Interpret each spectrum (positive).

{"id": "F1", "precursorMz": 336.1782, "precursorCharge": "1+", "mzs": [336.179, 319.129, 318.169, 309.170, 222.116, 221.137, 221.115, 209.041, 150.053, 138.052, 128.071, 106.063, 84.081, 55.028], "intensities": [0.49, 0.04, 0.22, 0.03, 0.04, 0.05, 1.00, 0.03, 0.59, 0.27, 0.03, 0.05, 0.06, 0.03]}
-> Ion formula probably C16H27NNaO5+. Eluted at 2.7 min.

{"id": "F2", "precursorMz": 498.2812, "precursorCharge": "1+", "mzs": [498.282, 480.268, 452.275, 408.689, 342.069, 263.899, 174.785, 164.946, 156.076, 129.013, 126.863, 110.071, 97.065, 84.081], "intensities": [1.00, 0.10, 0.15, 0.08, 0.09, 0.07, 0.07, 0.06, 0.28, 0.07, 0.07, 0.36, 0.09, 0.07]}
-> Mass differences fit CH2O2 to 452.275. Small ions: 156.076 C6H10N3O2+, 110.071 C5H8N3+, 97.065 C6H9O+, 84.081 C5H10N+. Commonly read as 110.071 (histidine immonium), 84.081 (lysine or pipecolate immonium), though other structures fit. Tentative formulas, best first: C24H40N3O8+ (score 0.61, explains 48%). Top candidate: [M+H]+ of C24H39N3O8. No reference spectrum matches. Eluted at 2.7 min.

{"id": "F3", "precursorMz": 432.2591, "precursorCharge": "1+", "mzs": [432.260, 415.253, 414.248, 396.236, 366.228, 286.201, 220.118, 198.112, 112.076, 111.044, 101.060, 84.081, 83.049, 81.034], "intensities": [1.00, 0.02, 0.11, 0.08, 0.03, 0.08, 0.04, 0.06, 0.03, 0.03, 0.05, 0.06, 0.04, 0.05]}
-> Mass differences fit H2O to 414.248, C6H10O4 to 286.201. Small ions: 111.044 C6H7O2+, 101.060 C5H9O2+, 84.081 C5H10N+, 83.049 C5H7O+, 81.034 C5H5O+. Commonly read as 84.081 (lysine or pipecolate immonium), though other structures fit. No confident formula. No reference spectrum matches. Eluted at 2.8 min.

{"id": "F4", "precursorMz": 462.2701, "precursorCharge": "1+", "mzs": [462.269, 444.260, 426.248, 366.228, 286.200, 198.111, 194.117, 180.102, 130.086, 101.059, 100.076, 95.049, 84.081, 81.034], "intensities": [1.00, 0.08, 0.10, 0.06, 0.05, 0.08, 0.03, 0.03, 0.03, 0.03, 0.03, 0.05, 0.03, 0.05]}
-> Mass differences fit H2O to 444.260. Small ions: 130.086 C6H12NO2+, 101.059 C5H9O2+, 95.049 C6H7O+, 84.081 C5H10N+, 81.034 C5H5O+. Commonly read as 84.081 (lysine or pipecolate immonium), though other structures fit. No confident formula. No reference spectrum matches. Eluted at 2.8 min.

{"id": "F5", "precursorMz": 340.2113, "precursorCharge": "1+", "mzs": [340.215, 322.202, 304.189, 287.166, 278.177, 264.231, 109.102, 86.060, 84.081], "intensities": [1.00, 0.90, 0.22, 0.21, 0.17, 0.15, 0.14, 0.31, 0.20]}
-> Mass differences fit H2O to 322.202, 2 H2O to 304.189. Small ions: 86.060 C4H8NO+, 84.081 C5H10N+. Commonly read as 84.081 (lysine or pipecolate immonium), though other structures fit. Tentative formulas, best first: C18H30NO5+ (score 0.94, explains 58%). Top candidate: [M+H]+ of C18H29NO5. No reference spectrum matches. Eluted at 2.8 min.

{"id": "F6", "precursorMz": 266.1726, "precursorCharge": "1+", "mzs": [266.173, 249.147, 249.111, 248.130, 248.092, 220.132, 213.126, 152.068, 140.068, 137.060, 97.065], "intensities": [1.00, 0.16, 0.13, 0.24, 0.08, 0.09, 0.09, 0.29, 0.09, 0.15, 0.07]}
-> Mass differences fit NH3 to 249.147. Ion formula probably C13H25NNaO3+. Eluted at 2.9 min.
Ranked candidates for C13H25NO3 [M+Na]+: 0.12 Val-C8:0, CCCCCCCC(=O)NC(C(=O)O)C(C)C | 0.88 something else

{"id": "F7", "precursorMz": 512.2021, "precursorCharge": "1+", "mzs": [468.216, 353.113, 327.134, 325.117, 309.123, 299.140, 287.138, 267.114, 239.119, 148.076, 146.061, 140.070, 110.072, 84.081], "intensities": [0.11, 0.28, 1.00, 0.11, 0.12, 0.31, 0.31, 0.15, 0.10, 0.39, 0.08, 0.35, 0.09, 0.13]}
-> Mass differences fit C8H13NO5 to 309.123. Ion formula probably C26H30N3O8+. Eluted at 2.9 min.

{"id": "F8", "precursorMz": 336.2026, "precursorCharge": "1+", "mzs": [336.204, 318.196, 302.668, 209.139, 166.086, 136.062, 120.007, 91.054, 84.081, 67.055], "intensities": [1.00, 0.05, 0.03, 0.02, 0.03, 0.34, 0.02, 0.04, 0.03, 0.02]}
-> Small ions: 136.062 C5H6N5+, 91.054 C7H7+, 84.081 C5H10N+. Commonly read as 136.062 (protonated adenine), though other structures fit. Tentative formulas, best first: C16H26N5O3+ (score 0.12, explains 66%). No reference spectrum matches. Eluted at 2.9 min.

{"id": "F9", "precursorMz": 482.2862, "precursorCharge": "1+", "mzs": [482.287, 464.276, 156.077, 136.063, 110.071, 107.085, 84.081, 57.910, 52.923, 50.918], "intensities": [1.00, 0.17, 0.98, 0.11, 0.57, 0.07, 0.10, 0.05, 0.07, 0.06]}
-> Mass differences fit H2O to 464.276. Small ions: 156.077 C6H10N3O2+, 110.071 C5H8N3+, 107.085 C8H11+, 84.081 C5H10N+. Commonly read as 110.071 (histidine immonium), though other structures fit. Tentative formulas, best first: C24H40N3O7+ (score 0.82, explains 72%). Top candidate: [M+H]+ of C24H39N3O7. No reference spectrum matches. Eluted at 2.9 min.

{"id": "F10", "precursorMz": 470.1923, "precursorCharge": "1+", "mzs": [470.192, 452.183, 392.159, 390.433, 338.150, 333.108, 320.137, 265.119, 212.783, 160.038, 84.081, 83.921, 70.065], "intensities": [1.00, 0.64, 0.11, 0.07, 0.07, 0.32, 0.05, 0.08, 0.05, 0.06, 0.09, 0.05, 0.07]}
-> Mass differences fit H2O to 452.183, C5H8O4 to 338.150. Small ions: 84.081 C5H10N+, 70.065 C4H8N+. No confident formula. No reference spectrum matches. Eluted at 2.9 min.

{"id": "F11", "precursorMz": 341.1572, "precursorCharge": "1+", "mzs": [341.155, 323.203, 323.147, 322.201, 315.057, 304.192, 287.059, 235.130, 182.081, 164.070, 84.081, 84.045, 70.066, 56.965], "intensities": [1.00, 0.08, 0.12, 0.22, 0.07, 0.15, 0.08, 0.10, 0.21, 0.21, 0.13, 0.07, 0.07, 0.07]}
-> Mass differences fit H2O to 323.147. Small ions: 84.081 C5H10N+, 84.045 C4H6NO+, 70.066 C4H8N+. Commonly read as 84.081 (lysine or pipecolate immonium), 84.045 (glutamate or glutamine fragment), 70.066 (proline immonium), though other structures fit. No confident formula. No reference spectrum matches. Eluted at 2.9 min.

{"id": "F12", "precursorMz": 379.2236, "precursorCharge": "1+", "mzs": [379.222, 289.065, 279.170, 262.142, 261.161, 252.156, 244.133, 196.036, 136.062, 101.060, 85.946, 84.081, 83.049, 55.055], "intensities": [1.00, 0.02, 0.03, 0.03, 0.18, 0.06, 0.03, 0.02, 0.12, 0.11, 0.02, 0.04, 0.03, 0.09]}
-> Ion formula probably C20H31N2O5+. This ion alone may not settle the call. Eluted at 2.9 min.

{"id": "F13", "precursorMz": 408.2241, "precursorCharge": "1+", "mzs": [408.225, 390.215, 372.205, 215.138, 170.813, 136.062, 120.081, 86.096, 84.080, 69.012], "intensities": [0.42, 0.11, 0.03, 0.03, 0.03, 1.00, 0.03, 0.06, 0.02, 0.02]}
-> Mass differences fit H2O to 390.215. Ion formula probably C19H30N5O5+. Eluted at 3.0 min.
Ranked candidates for C19H29N5O5 [M+H]+: 0.27 CCCCCCCCC(=O)OCC1OC(n2cnc3c(N)ncnc32)C(O)C1O | 0.04 CCCC(CCC)C(=O)OCC1OC(n2cnc3c(N)ncnc32)C(O)C1(C)O | 0.69 something else

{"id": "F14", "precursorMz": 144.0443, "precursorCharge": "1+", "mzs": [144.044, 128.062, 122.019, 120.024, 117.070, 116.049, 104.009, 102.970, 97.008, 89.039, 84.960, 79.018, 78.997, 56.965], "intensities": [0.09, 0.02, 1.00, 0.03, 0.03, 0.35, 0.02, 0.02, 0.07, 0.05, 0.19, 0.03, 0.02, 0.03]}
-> Mass differences fit CO to 116.049. Ion formula C9H6NO+; adduct and structure open. This ion alone may not settle the call. Much of the strong signal is not assigned to this ion. Eluted at 3.0 min.

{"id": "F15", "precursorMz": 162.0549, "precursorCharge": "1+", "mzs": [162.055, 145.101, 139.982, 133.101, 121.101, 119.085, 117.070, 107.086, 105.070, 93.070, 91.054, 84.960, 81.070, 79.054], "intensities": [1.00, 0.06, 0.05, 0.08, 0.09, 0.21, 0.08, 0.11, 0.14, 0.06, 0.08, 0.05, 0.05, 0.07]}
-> Ion formula probably C9H8NO2+. Eluted at 3.1 min.

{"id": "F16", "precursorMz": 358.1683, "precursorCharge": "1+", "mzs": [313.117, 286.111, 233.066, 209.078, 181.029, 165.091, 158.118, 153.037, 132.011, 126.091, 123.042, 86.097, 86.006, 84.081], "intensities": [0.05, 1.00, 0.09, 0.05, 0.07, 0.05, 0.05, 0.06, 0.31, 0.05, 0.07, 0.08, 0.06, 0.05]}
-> Small ions: 165.091 C10H13O2+, 86.097 C5H12N+, 84.081 C5H10N+. Tentative formulas, best first: C17H28NO5S+ (score 0.46, explains 64%). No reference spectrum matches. Eluted at 3.1 min.

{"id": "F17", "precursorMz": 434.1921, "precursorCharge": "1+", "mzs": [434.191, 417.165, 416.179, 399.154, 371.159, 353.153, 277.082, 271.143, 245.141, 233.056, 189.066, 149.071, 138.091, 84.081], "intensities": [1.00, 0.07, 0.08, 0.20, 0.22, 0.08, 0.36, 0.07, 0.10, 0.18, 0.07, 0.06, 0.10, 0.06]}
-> Mass differences fit NH3 to 417.165, H2O + NH3 to 399.154. Small ions: 149.071 C8H9N2O+, 138.091 C8H12NO+, 84.081 C5H10N+. Commonly read as 84.081 (lysine or pipecolate immonium), though other structures fit. No confident formula. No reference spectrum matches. Eluted at 3.1 min.

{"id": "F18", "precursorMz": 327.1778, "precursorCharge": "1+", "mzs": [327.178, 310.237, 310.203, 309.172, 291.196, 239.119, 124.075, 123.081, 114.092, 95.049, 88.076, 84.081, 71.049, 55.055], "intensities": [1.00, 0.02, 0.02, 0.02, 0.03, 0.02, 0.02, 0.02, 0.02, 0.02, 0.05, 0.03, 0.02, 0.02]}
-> Small ions: 123.081 C8H11O+, 114.092 C6H12NO+, 88.076 C4H10NO+, 84.081 C5H10N+, 71.049 C4H7O+. Commonly read as 84.081 (lysine or pipecolate immonium), though other structures fit. No confident formula. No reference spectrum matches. Eluted at 3.1 min.

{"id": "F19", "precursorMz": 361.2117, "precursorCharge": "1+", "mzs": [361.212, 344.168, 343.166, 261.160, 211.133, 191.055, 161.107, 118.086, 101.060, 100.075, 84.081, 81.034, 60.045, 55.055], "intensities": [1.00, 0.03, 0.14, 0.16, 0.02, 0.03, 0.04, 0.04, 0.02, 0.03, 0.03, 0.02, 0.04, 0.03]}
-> Ion formula probably C20H29N2O4+. This ion alone may not settle the call. Eluted at 3.1 min.

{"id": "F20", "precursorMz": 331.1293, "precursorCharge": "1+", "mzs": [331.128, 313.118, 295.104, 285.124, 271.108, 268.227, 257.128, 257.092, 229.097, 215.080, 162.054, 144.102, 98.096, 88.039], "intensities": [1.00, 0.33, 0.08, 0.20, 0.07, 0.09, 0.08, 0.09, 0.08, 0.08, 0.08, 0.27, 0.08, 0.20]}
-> Mass differences fit H2O to 313.118, CH2O2 to 285.124, C2H4O2 to 271.108, C2H2O3 to 257.128. Small ions: 144.102 C7H14NO2+, 98.096 C6H12N+, 88.039 C3H6NO2+. Tentative formulas, best first: C17H19N2O5+ (score 0.80, explains 81%). Top candidate: [M+H]+ of C17H18N2O5. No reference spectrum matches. Eluted at 3.2 min.

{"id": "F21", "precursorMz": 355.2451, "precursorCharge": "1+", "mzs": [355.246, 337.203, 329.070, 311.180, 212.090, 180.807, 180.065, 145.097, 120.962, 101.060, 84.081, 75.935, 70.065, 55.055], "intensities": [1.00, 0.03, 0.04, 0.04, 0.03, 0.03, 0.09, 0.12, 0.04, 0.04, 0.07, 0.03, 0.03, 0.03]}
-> Small ions: 145.097 C6H13N2O2+, 101.060 C5H9O2+, 84.081 C5H10N+, 70.065 C4H8N+, 55.055 C4H7+. Commonly read as 84.081 (lysine or pipecolate immonium), 70.065 (proline immonium), though other structures fit. No confident formula. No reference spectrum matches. Eluted at 3.2 min.

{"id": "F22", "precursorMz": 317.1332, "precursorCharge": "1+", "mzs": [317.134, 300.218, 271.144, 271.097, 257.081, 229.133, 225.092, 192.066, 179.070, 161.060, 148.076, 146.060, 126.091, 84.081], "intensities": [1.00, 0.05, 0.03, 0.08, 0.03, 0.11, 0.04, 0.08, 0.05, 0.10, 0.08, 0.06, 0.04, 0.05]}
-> Small ions: 146.060 C9H8NO+, 126.091 C7H12NO+, 84.081 C5H10N+. Commonly read as 84.081 (lysine or pipecolate immonium), though other structures fit. No confident formula. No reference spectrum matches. Eluted at 3.2 min.

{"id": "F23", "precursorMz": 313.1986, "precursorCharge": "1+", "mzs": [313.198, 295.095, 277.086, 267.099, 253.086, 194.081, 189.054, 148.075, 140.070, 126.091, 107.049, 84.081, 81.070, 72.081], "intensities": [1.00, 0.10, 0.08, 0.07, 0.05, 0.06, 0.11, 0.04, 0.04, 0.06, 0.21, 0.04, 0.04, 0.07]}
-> Small ions: 126.091 C7H12NO+, 107.049 C7H7O+, 84.081 C5H10N+, 81.070 C6H9+, 72.081 C4H10N+. Commonly read as 84.081 (lysine or pipecolate immonium), though other structures fit. No confident formula. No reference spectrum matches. Eluted at 3.3 min.

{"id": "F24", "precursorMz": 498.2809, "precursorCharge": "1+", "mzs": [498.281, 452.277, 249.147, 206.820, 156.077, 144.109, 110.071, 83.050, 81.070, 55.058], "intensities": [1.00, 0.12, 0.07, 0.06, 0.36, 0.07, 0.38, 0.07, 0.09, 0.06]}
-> Small ions: 156.077 C6H10N3O2+, 110.071 C5H8N3+, 83.050 C5H7O+, 81.070 C6H9+. Commonly read as 110.071 (histidine immonium), though other structures fit. No confident formula. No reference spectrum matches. Eluted at 3.3 min.

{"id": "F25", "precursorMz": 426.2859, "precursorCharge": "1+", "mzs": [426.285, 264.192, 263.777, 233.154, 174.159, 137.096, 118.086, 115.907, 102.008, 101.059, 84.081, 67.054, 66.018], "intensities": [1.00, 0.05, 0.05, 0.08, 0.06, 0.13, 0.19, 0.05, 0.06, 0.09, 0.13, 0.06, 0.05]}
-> Ion formula probably C23H40NO6+. A better scan would help confirm this. Eluted at 3.4 min.

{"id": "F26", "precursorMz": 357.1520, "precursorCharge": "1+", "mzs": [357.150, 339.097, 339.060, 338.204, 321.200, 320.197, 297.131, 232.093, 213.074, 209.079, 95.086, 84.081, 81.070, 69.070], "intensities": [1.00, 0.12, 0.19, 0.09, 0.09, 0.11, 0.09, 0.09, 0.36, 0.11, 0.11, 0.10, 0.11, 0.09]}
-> Mass differences fit C2H4O2 to 297.131. Small ions: 95.086 C7H11+, 84.081 C5H10N+, 81.070 C6H9+, 69.070 C5H9+. Commonly read as 84.081 (lysine or pipecolate immonium), though other structures fit. No confident formula. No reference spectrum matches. Eluted at 3.4 min.

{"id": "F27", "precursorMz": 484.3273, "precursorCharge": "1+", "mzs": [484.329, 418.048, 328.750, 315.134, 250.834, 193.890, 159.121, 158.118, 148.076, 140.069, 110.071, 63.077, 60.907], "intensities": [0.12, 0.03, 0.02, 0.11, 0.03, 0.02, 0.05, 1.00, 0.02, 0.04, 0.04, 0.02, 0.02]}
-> Small ions: 158.118 C8H16NO2+. Tentative formulas, best first: C26H46NO7+ (score 0.09, explains 38%). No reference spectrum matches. Eluted at 3.5 min.

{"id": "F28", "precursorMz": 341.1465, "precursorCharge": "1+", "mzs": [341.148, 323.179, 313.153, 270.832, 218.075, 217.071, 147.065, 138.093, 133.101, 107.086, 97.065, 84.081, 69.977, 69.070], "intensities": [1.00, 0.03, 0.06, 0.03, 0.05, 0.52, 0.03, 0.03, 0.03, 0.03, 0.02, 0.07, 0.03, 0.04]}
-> Mass differences fit CO to 313.153. Ion formula probably C17H22N2NaO4+. This ion alone may not settle the call. Eluted at 3.5 min.

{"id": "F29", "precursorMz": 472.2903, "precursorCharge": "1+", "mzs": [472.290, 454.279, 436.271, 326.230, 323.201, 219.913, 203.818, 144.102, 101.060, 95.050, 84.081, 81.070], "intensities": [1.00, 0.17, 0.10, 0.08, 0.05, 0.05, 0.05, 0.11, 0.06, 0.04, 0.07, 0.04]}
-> Mass differences fit H2O to 454.279. Ion formula probably C24H42NO8+. Eluted at 3.5 min.

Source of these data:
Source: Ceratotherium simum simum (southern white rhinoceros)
Acquired on: Q Exactive
Study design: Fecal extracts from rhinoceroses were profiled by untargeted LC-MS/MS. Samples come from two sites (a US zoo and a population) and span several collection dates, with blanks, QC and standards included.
This injection: extract: methanol-water (1:1); material: feces; sex: female; setting: zoo; health: healthy; latitude and longitude as deposited: 32.88 N, 117.23 W; method: C18 reverse phase, positive ESI, Q Exactive
Title: SD Zoo - Rhino fecal samples 2019
Keywords: Rhino, fecal
Accession: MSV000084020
